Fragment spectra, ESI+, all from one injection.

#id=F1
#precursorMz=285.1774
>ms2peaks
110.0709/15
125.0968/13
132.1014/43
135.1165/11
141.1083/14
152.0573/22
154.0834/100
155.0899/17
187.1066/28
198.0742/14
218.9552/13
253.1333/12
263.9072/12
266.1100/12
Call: Best ion formula, uncertain: C12H26N2NaO4+. This scan alone may not settle the call. Observed at 33 s.

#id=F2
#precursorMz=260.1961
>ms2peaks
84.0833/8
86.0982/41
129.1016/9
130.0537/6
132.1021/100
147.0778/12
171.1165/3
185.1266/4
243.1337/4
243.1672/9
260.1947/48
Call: Tentatively H-Lys-Leu-OH, CC(C)CC(NC(=O)C(N)CCCCN)C(=O)O or a related isomer (C12H25N3O3, [M+H]+). Class: Carboxylic acids and derivatives. This scan alone may not settle the call. Observed at 33 s.
Structure candidates for C12H25N3O3 [M+H]+, most likely first: H-Lys-Leu-OH, CC(C)CC(NC(=O)C(N)CCCCN)C(=O)O (54%); Lysyl-Isoleucine, CCC(C)C(NC(=O)C(N)CCCCN)C(=O)O (4%); other (42%)

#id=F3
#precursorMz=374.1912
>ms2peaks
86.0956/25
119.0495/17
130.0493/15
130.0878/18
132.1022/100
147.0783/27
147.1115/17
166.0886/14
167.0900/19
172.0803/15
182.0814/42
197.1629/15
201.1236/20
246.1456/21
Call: Fragment formulas: 246.1456 C10H20N3O4+, 201.1236 C9H17N2O3+, 182.0814 C9H12NO3+, 132.1022 C6H14NO2+, 119.0495 C8H7O+, 86.0956 C5H12N+. Best ion formula, uncertain: C16H28N3O7+. Observed at 34 s.

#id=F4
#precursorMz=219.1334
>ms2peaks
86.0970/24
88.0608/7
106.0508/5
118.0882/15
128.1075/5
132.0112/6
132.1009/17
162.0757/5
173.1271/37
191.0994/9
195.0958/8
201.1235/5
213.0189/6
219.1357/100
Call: Precursor loses H2O to 201.1235. Small ions: 128.1075 C7H14NO+, 86.0970 C5H12N+. Observed at 34 s.

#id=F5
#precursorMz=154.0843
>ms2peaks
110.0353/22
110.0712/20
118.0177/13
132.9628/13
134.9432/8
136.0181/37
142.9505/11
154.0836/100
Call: Best ion formula, uncertain: C6H13NNaO2+. This scan alone may not settle the call. Observed at 34 s.

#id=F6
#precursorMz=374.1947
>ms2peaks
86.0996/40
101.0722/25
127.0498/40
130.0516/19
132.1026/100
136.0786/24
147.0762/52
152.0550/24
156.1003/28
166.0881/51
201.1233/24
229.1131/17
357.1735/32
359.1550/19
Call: Best ion formula, uncertain: C21H28NO5+. This scan alone may not settle the call. Much of the strong signal is not assigned to this ion. Observed at 35 s.

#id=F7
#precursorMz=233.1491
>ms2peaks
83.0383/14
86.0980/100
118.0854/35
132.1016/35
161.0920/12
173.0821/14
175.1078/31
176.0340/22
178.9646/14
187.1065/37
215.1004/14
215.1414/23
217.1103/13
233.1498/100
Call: Main product ions: 132.1016 C6H14NO2+, 118.0854 C5H12NO2+. Best ion formula, uncertain: C10H21N2O4+. Observed at 36 s.

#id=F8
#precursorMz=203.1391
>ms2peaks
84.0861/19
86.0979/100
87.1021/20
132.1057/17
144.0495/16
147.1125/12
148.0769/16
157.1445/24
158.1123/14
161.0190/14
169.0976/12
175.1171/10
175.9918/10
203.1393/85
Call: Peaks explained: 169.0976 C8H13N2O2+, 147.1125 C6H15N2O2+. Best ion formula, uncertain: C9H19N2O3+. Observed at 36 s.

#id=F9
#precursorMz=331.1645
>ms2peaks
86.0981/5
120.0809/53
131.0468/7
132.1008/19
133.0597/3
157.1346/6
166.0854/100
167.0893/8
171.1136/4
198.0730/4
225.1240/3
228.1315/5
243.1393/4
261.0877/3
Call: The ion is C18H23N2O4+. This scan alone may not settle the call. Observed at 36 s.

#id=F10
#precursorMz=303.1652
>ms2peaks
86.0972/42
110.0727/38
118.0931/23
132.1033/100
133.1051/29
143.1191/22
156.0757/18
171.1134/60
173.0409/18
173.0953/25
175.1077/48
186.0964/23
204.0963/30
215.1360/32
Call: Small ions: 171.1134 C8H15N2O2+. Observed at 36 s.

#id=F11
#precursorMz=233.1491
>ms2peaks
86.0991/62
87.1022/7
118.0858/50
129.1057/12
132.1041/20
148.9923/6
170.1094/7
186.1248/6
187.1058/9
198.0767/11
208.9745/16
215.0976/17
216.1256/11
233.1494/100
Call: Ion C10H21N2O4+, likely [M+H]+ of C10H20N2O4; structure open. Observed at 37 s.

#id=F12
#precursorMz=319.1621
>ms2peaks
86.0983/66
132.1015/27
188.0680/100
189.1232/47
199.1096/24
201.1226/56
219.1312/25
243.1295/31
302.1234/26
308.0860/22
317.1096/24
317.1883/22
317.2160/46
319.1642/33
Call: Best ion formula, uncertain: C15H24N2NaO4+. Observed at 37 s.

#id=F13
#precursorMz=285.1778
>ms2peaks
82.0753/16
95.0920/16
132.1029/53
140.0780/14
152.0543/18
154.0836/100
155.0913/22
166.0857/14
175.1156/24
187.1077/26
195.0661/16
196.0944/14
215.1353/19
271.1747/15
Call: Best ion formula, uncertain: C12H26N2NaO4+. This scan alone may not settle the call. Observed at 37 s.

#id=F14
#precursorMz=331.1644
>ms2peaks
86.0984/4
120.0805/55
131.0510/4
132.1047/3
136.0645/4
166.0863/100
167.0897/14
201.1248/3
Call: The ion is C18H23N2O4+. This scan alone may not settle the call. Observed at 38 s.

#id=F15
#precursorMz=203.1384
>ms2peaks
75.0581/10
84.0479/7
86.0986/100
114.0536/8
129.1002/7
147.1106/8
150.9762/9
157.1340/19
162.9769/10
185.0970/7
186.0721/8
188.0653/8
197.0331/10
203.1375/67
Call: Precursor loses CH2O2 to 157.1340. Small ions: 157.1340 C8H17N2O+. Observed at 38 s.

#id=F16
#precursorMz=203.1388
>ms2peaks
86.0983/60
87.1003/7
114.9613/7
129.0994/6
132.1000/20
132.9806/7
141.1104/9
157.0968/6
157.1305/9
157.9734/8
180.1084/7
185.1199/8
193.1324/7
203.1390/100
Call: Precursor loses C2H6O to 157.0968. Ion C9H19N2O3+, likely [M+H]+ of C9H18N2O3; structure open. Observed at 39 s.

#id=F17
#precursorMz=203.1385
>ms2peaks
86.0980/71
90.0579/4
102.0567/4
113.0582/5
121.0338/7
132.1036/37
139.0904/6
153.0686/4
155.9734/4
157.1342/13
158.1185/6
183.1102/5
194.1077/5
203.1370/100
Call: Precursor loses CH2O2 to 157.1342. Small ions: 157.1342 C8H17N2O+. Observed at 40 s.

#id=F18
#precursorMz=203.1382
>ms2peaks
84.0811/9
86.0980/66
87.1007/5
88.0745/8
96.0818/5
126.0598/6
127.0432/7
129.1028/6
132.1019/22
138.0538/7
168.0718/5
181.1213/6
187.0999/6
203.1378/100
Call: Fragment formulas: 132.1019 C6H14NO2+, 129.1028 C6H13N2O+, 96.0818 C6H10N+, 84.0811 C5H10N+. The ion is C9H19N2O3+. Observed at 41 s.

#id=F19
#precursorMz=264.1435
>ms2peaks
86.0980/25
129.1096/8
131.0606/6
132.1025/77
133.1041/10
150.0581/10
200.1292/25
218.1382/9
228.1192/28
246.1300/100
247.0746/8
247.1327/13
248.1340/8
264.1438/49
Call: Precursor loses CH2O2 + H2O to 200.1292, C5H8O4 to 132.1025. The ion is C11H22NO6+. This scan alone may not settle the call. Observed at 41 s.

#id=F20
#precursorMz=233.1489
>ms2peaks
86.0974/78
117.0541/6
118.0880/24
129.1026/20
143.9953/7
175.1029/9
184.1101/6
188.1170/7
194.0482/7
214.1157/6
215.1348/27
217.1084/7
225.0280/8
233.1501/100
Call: Main product ions: 129.1026 C6H13N2O+, 86.0974 C5H12N+. Best ion formula, uncertain: C10H21N2O4+. Class: Carboxylic acids and derivatives. Observed at 42 s.

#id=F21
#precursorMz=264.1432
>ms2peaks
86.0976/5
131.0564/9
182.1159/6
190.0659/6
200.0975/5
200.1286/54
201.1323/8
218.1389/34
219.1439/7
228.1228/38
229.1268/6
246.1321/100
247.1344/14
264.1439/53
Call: Precursor loses H2O to 246.1321, 2 H2O to 228.1228, CH2O2 to 218.1389, CH2O2 + H2O to 200.1286. Ion C11H22NO6+, likely [M+H]+ of C11H21NO6; structure open. This scan alone may not settle the call. Observed at 45 s.

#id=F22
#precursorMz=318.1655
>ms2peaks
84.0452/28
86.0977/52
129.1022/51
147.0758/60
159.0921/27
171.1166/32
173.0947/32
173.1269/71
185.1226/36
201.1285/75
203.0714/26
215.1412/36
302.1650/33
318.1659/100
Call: Small ions: 159.0921 C10H11N2+, 129.1022 C6H13N2O+, 84.0452 C4H6NO+. Observed at 46 s.

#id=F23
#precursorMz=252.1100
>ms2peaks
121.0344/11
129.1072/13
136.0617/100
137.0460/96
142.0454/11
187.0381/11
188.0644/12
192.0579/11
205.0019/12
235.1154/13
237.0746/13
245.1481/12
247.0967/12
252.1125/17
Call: Ion C10H14N5O3+, likely [M+H]+ of C10H13N5O3; structure open. This scan alone may not settle the call. Observed at 46 s.
Structure candidates for C10H13N5O3 [M+H]+, most likely first: Oxetanocin A, Nc1ncnc2c1ncn2C1OC(CO)C1CO (6%); cordycepin, Nc1ncnc2c1ncn2C1OC(CO)CC1O (4%); other (90%)

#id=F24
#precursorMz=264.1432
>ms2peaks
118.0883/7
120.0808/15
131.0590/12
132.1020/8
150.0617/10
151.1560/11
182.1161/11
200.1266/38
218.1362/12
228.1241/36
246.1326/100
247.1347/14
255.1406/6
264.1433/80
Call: Precursor loses H2O to 246.1326. Best ion formula, uncertain: C11H22NO6+. This scan alone may not settle the call. Observed at 46 s.

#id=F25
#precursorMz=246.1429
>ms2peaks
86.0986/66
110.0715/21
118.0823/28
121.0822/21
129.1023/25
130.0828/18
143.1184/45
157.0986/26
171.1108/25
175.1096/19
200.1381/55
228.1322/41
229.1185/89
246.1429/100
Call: Precursor loses H2O to 228.1322, CH2O2 to 200.1381, C2H5NO2 to 171.1108. Observed at 47 s.

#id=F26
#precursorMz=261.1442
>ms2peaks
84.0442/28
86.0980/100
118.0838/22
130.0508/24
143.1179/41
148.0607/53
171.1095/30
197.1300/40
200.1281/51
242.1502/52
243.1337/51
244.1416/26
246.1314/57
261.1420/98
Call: Precursor loses H2O to 243.1337. Small ions: 148.0607 C5H10NO4+, 143.1179 C7H15N2O+, 84.0442 C4H6NO+. Observed at 48 s.

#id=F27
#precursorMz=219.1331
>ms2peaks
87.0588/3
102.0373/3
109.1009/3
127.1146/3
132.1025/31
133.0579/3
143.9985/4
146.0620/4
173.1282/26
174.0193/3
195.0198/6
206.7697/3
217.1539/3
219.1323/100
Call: Precursor loses CH2O2 to 173.1282. Small ions: 132.1025 C6H14NO2+. Ranked ion formulas (unconfirmed): C9H19N2O4+ 0.48. Observed at 49 s.

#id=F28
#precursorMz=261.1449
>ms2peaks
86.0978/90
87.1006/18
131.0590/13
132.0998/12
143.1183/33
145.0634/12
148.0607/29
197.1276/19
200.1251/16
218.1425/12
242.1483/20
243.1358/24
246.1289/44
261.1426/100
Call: Precursor loses H2O to 243.1358. Small ions: 148.0607 C5H10NO4+, 143.1183 C7H15N2O+. Observed at 49 s.

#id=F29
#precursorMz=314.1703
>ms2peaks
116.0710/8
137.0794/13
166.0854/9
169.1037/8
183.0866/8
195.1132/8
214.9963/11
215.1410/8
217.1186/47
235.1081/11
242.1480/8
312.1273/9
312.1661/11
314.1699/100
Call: The ion is C14H24N3O5+. This scan alone may not settle the call. Observed at 49 s.

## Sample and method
Species: Mus musculus
Acquired on: maXis
Health: SI, NASH, obese
Strain: C57Bl/6
Antibiotics: none
Time: 11 months
Treatment: high-fat diet
Extract: ethanol-water (9:1)
Method: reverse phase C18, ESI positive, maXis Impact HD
Material: feces
Data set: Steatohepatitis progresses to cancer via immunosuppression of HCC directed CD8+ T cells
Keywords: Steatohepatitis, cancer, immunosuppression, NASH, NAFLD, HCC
